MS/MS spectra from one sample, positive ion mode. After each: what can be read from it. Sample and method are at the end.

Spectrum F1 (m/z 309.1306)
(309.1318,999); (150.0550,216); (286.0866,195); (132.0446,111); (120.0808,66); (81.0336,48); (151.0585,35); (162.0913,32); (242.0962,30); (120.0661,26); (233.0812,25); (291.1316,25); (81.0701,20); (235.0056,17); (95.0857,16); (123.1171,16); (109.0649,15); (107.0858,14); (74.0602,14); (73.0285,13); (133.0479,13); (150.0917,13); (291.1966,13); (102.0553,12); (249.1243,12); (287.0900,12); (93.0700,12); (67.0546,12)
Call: Fragments with one fitting formula: 150.0917 C9H12NO+, 120.0808 C8H10N+, 120.0661 C4H10NO3+, 109.0649 C7H9O+, 107.0858 C8H11+, 102.0553 C4H8NO2+, 95.0857 C7H11+, 93.0700 C7H9+, 81.0701 C6H9+, 81.0336 C5H5O+, 74.0602 C3H8NO+, 73.0285 C3H5O2+, 67.0546 C5H7+. Formula: undetermined. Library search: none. tR 3.0 min.

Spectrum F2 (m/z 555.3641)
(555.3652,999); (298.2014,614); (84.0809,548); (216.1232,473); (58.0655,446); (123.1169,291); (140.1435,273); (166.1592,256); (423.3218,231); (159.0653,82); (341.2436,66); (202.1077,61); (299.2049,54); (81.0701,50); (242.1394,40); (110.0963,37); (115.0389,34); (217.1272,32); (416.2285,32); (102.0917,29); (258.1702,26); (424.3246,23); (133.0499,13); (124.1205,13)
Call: Ion C29H51N2O8+, likely [M+H]+ of C29H50N2O8; structure open. tR 3.0 min.
Peaks: 555.3652 = C29H51N2O8+ (precursor) | 423.3218 = C24H43N2O4+ | 416.2285 = C20H34NO8+ | 341.2436 = C18H33N2O4+ | 298.2014 = C16H28NO4+ | 258.1702 = C13H24NO4+ | 242.1394 = C12H20NO4+ | 216.1232 = C10H18NO4+ | 202.1077 = C9H16NO4+ | 166.1592 = C11H20N+ | 159.0653 = C7H11O4+ | 140.1435 = C9H18N+ | 115.0389 = C5H7O3+ | 110.0963 = C7H12N+ | 102.0917 = C5H12NO+ | 84.0809 = C5H10N+ | 81.0701 = C6H9+ | 58.0655 = C3H8N+

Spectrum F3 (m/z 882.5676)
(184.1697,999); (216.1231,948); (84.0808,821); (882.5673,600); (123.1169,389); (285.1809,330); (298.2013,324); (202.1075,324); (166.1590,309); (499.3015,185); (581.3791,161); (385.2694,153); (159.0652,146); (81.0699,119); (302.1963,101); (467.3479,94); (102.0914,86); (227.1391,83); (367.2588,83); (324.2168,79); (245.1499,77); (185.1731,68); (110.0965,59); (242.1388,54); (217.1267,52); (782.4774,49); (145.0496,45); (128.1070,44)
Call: Fragments with one fitting formula: 166.1590 C11H20N+, 159.0652 C7H11O4+, 110.0965 C7H12N+, 102.0914 C5H12NO+, 84.0808 C5H10N+, 81.0699 C6H9+. Formula: undetermined. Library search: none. tR 3.0 min.

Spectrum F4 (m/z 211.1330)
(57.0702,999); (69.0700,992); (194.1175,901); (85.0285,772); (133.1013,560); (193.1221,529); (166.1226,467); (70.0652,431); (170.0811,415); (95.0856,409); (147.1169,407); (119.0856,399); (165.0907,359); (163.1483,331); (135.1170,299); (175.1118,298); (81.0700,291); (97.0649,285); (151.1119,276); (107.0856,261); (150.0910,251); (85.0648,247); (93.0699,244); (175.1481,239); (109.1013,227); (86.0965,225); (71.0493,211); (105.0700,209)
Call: Precursor loses H2O to 193.1221, 2 H2O to 175.1118, C2H6O to 165.0907, CH2O2 + H2O to 147.1169. Fragments with one fitting formula: 166.1226 C10H16NO+, 163.1483 C12H19+, 151.1119 C10H15O+, 147.1169 C11H15+, 135.1170 C10H15+, 119.0856 C9H11+, 109.1013 C8H13+, 107.0856 C8H11+, 105.0700 C8H9+, 97.0649 C6H9O+, 95.0856 C7H11+, 93.0699 C7H9+, 86.0965 C5H12N+, 85.0648 C5H9O+, 85.0285 C4H5O2+, 81.0700 C6H9+, 71.0493 C4H7O+, 69.0700 C5H9+, 57.0702 C4H9+. Formula: undetermined. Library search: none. tR 3.0 min.

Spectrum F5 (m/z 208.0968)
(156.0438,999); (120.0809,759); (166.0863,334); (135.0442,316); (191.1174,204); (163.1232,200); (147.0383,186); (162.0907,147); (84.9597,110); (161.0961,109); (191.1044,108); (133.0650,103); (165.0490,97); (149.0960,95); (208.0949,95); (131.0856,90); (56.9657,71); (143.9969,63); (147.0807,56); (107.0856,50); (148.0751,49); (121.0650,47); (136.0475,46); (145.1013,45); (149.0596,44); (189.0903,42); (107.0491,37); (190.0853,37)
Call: [M+H]+ of C11H13NO3; a weak lead is N-acetylphenylalanine, CC(=O)NC(Cc1ccccc1)C(=O)O or something close to it. tR 3.0 min.
Peaks: 208.0949 = C11H14NO3+ (precursor) | 166.0863 = C9H12NO2+ (C2H2O lost) | 162.0907 = C10H12NO+ (CH2O2 lost) | 156.0438 = C10H6NO+ (CH8O2 lost) | 149.0960 = C10H13O+ (CHNO2 lost) | 149.0596 = C9H9O2+ (C2H5NO lost) | 148.0751 = C9H10NO+ (C2H4O2 lost) | 147.0807 = C10H11O+ (CH3NO2 lost) | 135.0442 = C8H7O2+ (C3H7NO lost) | 133.0650 = C9H9O+ (C2H5NO2 lost) | 131.0856 = C10H11+ (CH3NO3 lost) | 121.0650 = C8H9O+ (C3H5NO2 lost) | 120.0809 = C8H10N+ (C3H4O3 lost) | 107.0856 = C8H11+
Chance of each structure for C11H13NO3 [M+H]+: N-acetylphenylalanine, CC(=O)NC(Cc1ccccc1)C(=O)O, p=0.25 | none of these, p=0.75

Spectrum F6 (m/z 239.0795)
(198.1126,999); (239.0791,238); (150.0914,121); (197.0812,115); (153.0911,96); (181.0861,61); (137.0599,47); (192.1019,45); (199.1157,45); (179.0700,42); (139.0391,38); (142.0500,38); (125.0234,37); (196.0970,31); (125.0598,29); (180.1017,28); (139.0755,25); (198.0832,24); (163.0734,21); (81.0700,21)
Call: Tentative composition C12H12N2NaO2+. This ion alone may not settle the call. Much of the strong signal is not assigned to this ion. tR 3.0 min.

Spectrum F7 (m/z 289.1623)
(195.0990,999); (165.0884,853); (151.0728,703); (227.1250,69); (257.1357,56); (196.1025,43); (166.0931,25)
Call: [M+H]+ of C10H20N6O4; best candidate, uncertain: COCN(CO)c1nc(N)nc(N(COC)COC)n1. Class: Organooxygen compounds. tR 3.0 min.
Peaks: 257.1357 = C9H17N6O3+ (CH4O lost) | 227.1250 = C8H15N6O2+ (C2H6O2 lost) | 195.0990 = C7H11N6O+ (C3H10O3 lost)
Chance of each structure for C10H20N6O4 [M+H]+: COCN(CO)c1nc(N)nc(N(COC)COC)n1, p=0.50 | COCNc1nc(NCOC)nc(N(CO)COC)n1, p=0.13 | none of these, p=0.37

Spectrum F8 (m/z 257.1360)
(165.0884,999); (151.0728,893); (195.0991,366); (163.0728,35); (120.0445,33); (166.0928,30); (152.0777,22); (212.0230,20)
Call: Tentative composition C9H17N6O3+. tR 3.0 min.
Peaks: 195.0991 = C7H11N6O+ (C2H6O2 lost) | 165.0884 = C6H9N6+ (C3H8O3 lost)
Chance of each structure for C9H16N6O3 [M+H]+: COCNc1nc(NCC=O)nc(NCOC)n1, p=0.11 | N-[4,6-bis(methoxymethylamino)-1,3,5-triazin-2-yl]acetamide, COCNc1nc(NCOC)nc(NC(C)=O)n1, p=0.05 | none of these, p=0.84

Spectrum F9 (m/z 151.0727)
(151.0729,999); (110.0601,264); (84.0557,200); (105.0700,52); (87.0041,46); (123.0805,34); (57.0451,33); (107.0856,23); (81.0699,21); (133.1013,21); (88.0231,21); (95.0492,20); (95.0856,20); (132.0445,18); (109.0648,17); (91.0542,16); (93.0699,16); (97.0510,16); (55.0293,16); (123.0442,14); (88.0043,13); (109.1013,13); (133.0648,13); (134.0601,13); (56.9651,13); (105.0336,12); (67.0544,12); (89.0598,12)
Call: Fragments with one fitting formula: 110.0601 C6H8NO+, 109.0648 C7H9O+, 97.0510 C3H5N4+, 95.0856 C7H11+, 95.0492 C6H7O+, 84.0557 C3H6N3+, 81.0699 C6H9+, 57.0451 C2H5N2+. Formula: undetermined. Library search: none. tR 3.0 min.

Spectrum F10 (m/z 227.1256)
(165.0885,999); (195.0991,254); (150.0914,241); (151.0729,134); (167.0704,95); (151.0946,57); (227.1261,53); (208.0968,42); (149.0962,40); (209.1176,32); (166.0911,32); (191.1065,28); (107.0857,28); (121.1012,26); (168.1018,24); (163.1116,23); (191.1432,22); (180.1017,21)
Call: Tentative composition C10H20NaO4+. This ion alone may not settle the call. tR 3.1 min.
Peaks: 227.1261 = C10H20NaO4+ (precursor) | 195.0991 = C9H16NaO3+ (CH4O lost) | 165.0885 = C8H14NaO2+ (C2H6O2 lost) | 151.0729 = C7H12NaO2+ (C3H8O2 lost)

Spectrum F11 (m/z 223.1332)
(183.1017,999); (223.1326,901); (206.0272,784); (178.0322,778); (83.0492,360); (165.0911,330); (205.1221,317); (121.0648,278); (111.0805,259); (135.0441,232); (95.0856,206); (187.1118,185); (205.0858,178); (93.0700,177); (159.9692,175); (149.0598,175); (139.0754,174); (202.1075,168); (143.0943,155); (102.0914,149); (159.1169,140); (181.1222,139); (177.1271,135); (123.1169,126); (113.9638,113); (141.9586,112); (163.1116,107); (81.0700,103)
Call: Ion C13H19O3+, likely [M+H]+ of C13H18O3; structure open. tR 3.1 min.
Peaks: 223.1326 = C13H19O3+ (precursor) | 205.1221 = C13H17O2+ (H2O lost) | 187.1118 = C13H15O+ (2 H2O lost) | 183.1017 = C10H15O3+ (C3H4 lost) | 181.1222 = C11H17O2+ (C2H2O lost) | 177.1271 = C12H17O+ (CH2O2 lost) | 165.0911 = C10H13O2+ (C3H6O lost) | 163.1116 = C11H15O+ (C2H4O2 lost) | 159.1169 = C12H15+ (CH2O2 + H2O lost) | 149.0598 = C9H9O2+ (C4H10O lost) | 139.0754 = C8H11O2+ (C5H8O lost) | 135.0441 = C8H7O2+ (C5H12O lost) | 121.0648 = C8H9O+ | 111.0805 = C7H11O+ | 95.0856 = C7H11+ | 93.0700 = C7H9+ | 83.0492 = C5H7O+ | 81.0700 = C6H9+

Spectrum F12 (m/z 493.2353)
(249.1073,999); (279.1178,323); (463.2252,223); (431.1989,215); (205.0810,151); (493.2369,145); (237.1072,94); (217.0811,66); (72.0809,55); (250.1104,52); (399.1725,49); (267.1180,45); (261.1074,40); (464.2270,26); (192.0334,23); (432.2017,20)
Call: Precursor loses CH2O to 463.2252. Fragments with one fitting formula: 72.0809 C4H10N+. Formula: undetermined. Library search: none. tR 3.1 min.

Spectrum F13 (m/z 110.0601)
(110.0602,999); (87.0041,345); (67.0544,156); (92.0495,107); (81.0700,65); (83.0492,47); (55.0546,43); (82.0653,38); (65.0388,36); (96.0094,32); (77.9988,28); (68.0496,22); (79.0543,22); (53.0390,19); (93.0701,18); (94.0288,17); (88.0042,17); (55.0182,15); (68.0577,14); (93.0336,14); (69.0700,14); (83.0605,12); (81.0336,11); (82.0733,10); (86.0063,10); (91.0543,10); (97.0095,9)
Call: Ion C6H8NO+, likely [M+H]+ of C6H7NO; structure open. tR 3.1 min.
Peaks: 110.0602 = C6H8NO+ (precursor) | 94.0288 = C5H4NO+ (CH4 lost) | 93.0336 = C6H5O+ (NH3 lost) | 92.0495 = C6H6N+ (H2O lost) | 83.0492 = C5H7O+ (HCN lost) | 82.0653 = C5H8N+ (CO lost) | 68.0496 = C4H6N+ (C2H2O lost) | 67.0544 = C5H7+ (HNCO lost) | 65.0388 = C5H5+ (CH3NO lost) | 55.0546 = C4H7+ (C2HNO lost) | 55.0182 = C3H3O+ (C3H5N lost) | 53.0390 = C4H5+ (C2H3NO lost)
Chance of each structure for C6H7NO [M+H]+: 2-aminophenol, Nc1ccccc1O, p=0.05 | 2-methyl-4-oxopent-2-enenitrile, CC(=O)C=C(C)C#N, p=0.04 | 3-oxocyclopentanecarbonitrile, N#CC1CCC(=O)C1, p=0.03 | none of these, p=0.88

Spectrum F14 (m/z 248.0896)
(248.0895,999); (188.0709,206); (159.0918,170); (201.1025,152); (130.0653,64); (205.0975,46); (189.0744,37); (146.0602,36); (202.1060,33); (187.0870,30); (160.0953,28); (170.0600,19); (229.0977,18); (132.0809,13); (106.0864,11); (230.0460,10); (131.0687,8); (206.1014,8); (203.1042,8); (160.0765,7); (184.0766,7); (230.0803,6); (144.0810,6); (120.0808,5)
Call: Ion formula C11H15NNaO4+; adduct and structure open. This ion alone may not settle the call. tR 3.1 min.

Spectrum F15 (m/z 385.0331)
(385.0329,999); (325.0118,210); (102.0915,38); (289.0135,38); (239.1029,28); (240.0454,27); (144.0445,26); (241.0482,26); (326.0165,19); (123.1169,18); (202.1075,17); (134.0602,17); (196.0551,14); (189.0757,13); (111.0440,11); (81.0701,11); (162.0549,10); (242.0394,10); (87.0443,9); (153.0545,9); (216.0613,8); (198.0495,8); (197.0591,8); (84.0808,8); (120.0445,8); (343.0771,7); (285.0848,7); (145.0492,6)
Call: Tentative composition C14H16Cl2N2NaO5+. This ion alone may not settle the call. tR 3.1 min.
Peaks: 385.0329 = C14H16Cl2N2NaO5+ (precursor) | 325.0118 = C12H12Cl2N2NaO3+ (C2H4O2 lost) | 289.0135 = C11H11Cl2N2O3+ (C3H5NaO2 lost) | 241.0482 = C12H10NaO4+ | 239.1029 = C11H15N2O4+ | 202.1075 = C9H16NO4+ | 162.0549 = C9H8NO2+ | 153.0545 = C8H9O3+ | 144.0445 = C9H6NO+ | 134.0602 = C8H8NO+ | 111.0440 = C6H7O2+ | 102.0915 = C5H12NO+ | 87.0443 = C4H7O2+ | 81.0701 = C6H9+

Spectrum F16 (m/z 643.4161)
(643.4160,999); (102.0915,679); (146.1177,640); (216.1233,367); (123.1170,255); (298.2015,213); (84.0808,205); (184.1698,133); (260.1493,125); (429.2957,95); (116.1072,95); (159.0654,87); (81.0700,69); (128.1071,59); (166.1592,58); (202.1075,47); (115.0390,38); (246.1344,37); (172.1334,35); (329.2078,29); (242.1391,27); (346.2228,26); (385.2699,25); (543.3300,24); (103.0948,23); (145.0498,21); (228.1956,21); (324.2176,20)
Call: Tentative composition C33H59N2O10+. tR 3.1 min.
Peaks: 643.4160 = C33H59N2O10+ (precursor) | 429.2957 = C22H41N2O6+ | 329.2078 = C16H29N2O5+ | 298.2015 = C16H28NO4+ | 260.1493 = C12H22NO5+ | 246.1344 = C11H20NO5+ | 216.1233 = C10H18NO4+ | 202.1075 = C9H16NO4+ | 184.1698 = C11H22NO+ | 172.1334 = C9H18NO2+ | 166.1592 = C11H20N+ | 159.0654 = C7H11O4+ | 146.1177 = C7H16NO2+ | 128.1071 = C7H14NO+ | 116.1072 = C6H14NO+ | 115.0390 = C5H7O3+ | 102.0915 = C5H12NO+ | 84.0808 = C5H10N+ | 81.0700 = C6H9+

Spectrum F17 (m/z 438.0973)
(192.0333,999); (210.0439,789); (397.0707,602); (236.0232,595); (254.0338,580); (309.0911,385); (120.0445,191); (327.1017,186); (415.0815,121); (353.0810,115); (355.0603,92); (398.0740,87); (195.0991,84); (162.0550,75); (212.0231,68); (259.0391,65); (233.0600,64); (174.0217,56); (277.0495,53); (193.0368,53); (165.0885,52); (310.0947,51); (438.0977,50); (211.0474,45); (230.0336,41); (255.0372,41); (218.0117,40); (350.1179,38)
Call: Likely calcium adduct ion: CaC14H26N2O9S+. tR 3.1 min.

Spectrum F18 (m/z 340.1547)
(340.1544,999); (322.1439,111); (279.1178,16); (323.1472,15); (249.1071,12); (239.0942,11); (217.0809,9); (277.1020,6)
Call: Tentative composition C20H22NO4+. tR 3.1 min.
Peaks: 340.1544 = C20H22NO4+ (precursor) | 322.1439 = C20H20NO3+ (H2O lost)

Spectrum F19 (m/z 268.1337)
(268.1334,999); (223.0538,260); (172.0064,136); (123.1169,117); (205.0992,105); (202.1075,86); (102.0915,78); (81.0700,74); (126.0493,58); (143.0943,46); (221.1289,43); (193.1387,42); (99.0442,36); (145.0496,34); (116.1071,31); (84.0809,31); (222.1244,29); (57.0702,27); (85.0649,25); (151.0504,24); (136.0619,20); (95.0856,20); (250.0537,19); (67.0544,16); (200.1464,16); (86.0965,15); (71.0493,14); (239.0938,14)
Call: Tentative composition C17H18NO2+. This scan alone may not settle the call. tR 3.1 min.

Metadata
Organism or sample type: Alternaria
Acquired on: Q Exactive
Sample: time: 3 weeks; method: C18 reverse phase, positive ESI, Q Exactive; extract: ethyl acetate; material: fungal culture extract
Data set: Chemical and Genetic Fungal Diversity
Repository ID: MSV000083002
